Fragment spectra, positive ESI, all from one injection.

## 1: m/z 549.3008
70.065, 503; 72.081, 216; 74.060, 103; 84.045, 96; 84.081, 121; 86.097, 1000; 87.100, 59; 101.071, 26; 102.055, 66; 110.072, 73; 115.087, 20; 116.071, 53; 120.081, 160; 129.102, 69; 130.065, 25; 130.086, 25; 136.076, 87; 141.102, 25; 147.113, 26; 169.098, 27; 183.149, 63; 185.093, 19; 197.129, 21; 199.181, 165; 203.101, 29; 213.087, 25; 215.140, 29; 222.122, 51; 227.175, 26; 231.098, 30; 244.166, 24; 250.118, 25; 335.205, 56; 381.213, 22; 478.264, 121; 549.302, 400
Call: Tentative formulas, best first: C29H45N2O6S+ (93% of fragment height); C24H42N6NaO7+ (96% of fragment height). Fragments with one fitting formula: 136.076 C8H10NO+, 120.081 C8H10N+, 116.071 C5H10NO2+, 110.072 C5H8N3+, 102.055 C4H8NO2+, 86.097 C5H12N+, 84.081 C5H10N+, 84.045 C4H6NO+, 74.060 C3H8NO+, 72.081 C4H10N+, 70.065 C4H8N+. Commonly read as 120.081 (phenylalanine immonium), 86.097 (leucine or isoleucine immonium), 70.065 (proline immonium), though other structures fit. Retention 165 s.

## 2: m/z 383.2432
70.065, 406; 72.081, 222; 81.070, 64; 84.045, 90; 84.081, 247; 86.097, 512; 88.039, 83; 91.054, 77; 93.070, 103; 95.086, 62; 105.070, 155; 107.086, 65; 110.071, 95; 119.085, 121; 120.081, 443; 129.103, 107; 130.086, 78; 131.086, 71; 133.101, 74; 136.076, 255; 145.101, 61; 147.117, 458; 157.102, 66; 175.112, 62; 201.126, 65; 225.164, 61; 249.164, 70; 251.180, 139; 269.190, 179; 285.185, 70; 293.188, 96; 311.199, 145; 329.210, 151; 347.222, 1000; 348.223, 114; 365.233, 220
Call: Tentative formulas, best first: C22H31N4O2+ (96% of fragment height). Mass differences fit H2O to 365.233, 2 H2O to 347.222. Fragments with one fitting formula: 157.102 C12H13+, 147.117 C11H15+, 145.101 C11H13+, 136.076 C8H10NO+, 133.101 C10H13+, 131.086 C10H11+, 130.086 C6H12NO2+, 129.103 C6H13N2O+, 120.081 C8H10N+, 119.085 C9H11+, 110.071 C5H8N3+, 107.086 C8H11+, 105.070 C8H9+, 95.086 C7H11+, 93.070 C7H9+, 91.054 C7H7+, 88.039 C3H6NO2+, 86.097 C5H12N+, 84.081 C5H10N+, 84.045 C4H6NO+, 81.070 C6H9+, 72.081 C4H10N+, 70.065 C4H8N+. Commonly read as 136.076 (tyrosine immonium), 120.081 (phenylalanine immonium), 86.097 (leucine or isoleucine immonium), though other structures fit. Retention 165 s.

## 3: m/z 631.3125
70.065, 855 C4H8N+; 72.081, 123 C4H10N+; 74.060, 40 C3H8NO+; 84.044, 74 C4H6NO+; 84.081, 84 C5H10N+; 86.097, 387 C5H12N+; 102.055, 35; 104.053, 47 C4H10NS+; 110.072, 49 C5H8N3+; 120.081, 64 C8H10N+; 126.055, 23; 129.102, 92 C6H13N2O+; 130.050, 24; 136.076, 124 C8H10NO+; 143.118, 42 C7H15N2O+; 147.076, 46 C5H11N2O3+; 150.058, 20; 157.098, 129 C7H13N2O2+; 157.134, 43 C8H17N2O+; 159.092, 68 C10H11N2+; 167.081, 71 C8H11N2O2+; 171.113, 18; 173.129, 123 C8H17N2O2+; 185.092, 156 C8H13N2O3+; 185.129, 20; 185.165, 23; 187.071, 39; 195.077, 39; 201.124, 73 C9H17N2O3+; 217.133, 66 C13H17N2O+; 247.111, 1000; 248.114, 64; 334.142, 20; 344.128, 47; 391.198, 50; 431.197, 200
Call: Ion formula probably C27H47N6O9S+. This ion alone may not settle the call. Retention 166 s.

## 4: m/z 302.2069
86.097, 720 C5H12N+; 87.100, 17; 132.102, 140 C6H14NO2+; 143.118, 1000 C7H15N2O+; 144.122, 40; 171.113, 204 C8H15N2O2+; 172.117, 10
Call: [M+H]+ of C14H27N3O4; a weak lead is Gly-Leu-Ile, CCC(C)C(NC(=O)C(CC(C)C)NC(=O)CN)C(=O)O or something close to it. Retention 166 s.
Structure candidates for C14H27N3O4 [M+H]+, most likely first: Gly-Ile-Ile, CCC(C)C(NC(=O)C(NC(=O)CN)C(C)CC)C(=O)O 17%; Gly-Leu-Ile, CCC(C)C(NC(=O)C(CC(C)C)NC(=O)CN)C(=O)O 5%; Gly-Ile-Leu, CCC(C)C(NC(=O)CN)C(=O)NC(CC(C)C)C(=O)O 4%; something else 74%

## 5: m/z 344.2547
55.055, 15; 69.070, 17; 70.065, 23; 72.081, 444 C4H10N+; 86.097, 1000 C5H12N+; 87.100, 24; 132.102, 22; 185.165, 830 C10H21N2O+; 186.168, 40; 199.181, 14; 213.160, 251 C11H21N2O2+; 214.163, 13; 230.158, 14; 245.186, 60 C12H25N2O3+
Call: [M+H]+ of C17H33N3O4; a weak lead is Val-Leu-Ile, CCC(C)C(NC(=O)C(CC(C)C)NC(=O)C(N)C(C)C)C(=O)O or something close to it. Retention 166 s.
Structure candidates for C17H33N3O4 [M+H]+, most likely first: Val-Ile-Ile, CCC(C)C(NC(=O)C(NC(=O)C(N)C(C)C)C(C)CC)C(=O)O 6%; Val-Ile-Leu, CCC(C)C(NC(=O)C(N)C(C)C)C(=O)NC(CC(C)C)C(=O)O 4%; Val-Leu-Ile, CCC(C)C(NC(=O)C(CC(C)C)NC(=O)C(N)C(C)C)C(=O)O 3%; something else 87%

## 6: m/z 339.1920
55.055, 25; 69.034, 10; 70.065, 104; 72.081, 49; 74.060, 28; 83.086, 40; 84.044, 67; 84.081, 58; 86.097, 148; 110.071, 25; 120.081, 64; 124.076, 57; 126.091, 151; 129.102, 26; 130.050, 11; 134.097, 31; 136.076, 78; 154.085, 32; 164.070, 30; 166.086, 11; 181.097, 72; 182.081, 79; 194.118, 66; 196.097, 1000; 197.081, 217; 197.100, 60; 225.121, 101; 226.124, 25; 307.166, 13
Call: Tentative formulas, best first: C17H27N2O5+ (88% of fragment height). Fragments with one fitting formula: 136.076 C8H10NO+, 126.091 C7H12NO+, 124.076 C7H10NO+, 120.081 C8H10N+, 86.097 C5H12N+, 84.081 C5H10N+, 84.044 C4H6NO+, 70.065 C4H8N+. Retention 167 s.

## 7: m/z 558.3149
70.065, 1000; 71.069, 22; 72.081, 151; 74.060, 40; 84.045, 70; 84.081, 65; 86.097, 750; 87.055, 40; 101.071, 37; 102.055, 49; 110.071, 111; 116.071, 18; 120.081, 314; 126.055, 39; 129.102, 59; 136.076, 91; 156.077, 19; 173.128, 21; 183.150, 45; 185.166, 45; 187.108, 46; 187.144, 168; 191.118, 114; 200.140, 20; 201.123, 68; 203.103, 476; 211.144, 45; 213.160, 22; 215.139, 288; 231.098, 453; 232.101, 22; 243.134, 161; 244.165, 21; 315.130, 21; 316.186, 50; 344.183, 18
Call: Tentative formulas, best first: C28H45N3NaO7+ (100% of fragment height). Fragments with one fitting formula: 136.076 C8H10NO+, 129.102 C6H13N2O+, 120.081 C8H10N+, 110.071 C5H8N3+, 86.097 C5H12N+, 84.081 C5H10N+, 84.045 C4H6NO+, 72.081 C4H10N+, 70.065 C4H8N+. Commonly read as 120.081 (phenylalanine immonium), 86.097 (leucine or isoleucine immonium), 70.065 (proline immonium), though other structures fit. Retention 168 s.

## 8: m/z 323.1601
70.065, 10; 86.097, 19; 96.081, 11; 124.076, 212 C7H10NO+; 136.076, 104 C8H10NO+; 164.071, 1000 C9H10NO2+; 165.074, 46; 182.081, 727 C9H12NO3+; 183.085, 37
Call: Ion formula probably C16H23N2O5+. Retention 169 s.
